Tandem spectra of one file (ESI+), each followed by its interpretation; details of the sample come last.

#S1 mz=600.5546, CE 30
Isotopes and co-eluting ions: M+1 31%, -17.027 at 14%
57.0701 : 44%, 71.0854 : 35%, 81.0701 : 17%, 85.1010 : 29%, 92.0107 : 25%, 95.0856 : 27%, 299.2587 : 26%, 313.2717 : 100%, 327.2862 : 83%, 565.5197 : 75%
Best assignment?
The ion is C36H74NO5+. It comes off at 22.0 min.

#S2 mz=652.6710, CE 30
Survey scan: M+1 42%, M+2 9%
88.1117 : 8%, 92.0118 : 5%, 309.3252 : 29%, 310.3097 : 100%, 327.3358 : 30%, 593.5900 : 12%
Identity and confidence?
Candidate ion formulas, none certain: C41H86N3O2+, score 0.63. Under C41H86N3O2+: fragment formulas: 327.3358 C20H43N2O+, 310.3097 C20H40NO+, 309.3252 C20H41N2+, 88.1117 C5H14N+. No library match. It comes off at 22.1 min.

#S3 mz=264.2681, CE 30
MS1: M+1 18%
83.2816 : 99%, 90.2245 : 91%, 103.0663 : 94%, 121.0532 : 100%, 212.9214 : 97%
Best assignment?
The ion is C18H34N+. Possibly formed in the source. Some main peaks are unassigned, so the spectrum may be mixed. It comes off at 22.4 min.

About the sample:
Sample origin: Mus musculus
MS platform: Thermo Q Exactive Orbitrap
Time: 96 h
Material: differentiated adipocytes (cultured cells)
Strain: 3T3-L1
Treatment: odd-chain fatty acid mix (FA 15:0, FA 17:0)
Genotype: wild type
Dose: 100 uM
Study: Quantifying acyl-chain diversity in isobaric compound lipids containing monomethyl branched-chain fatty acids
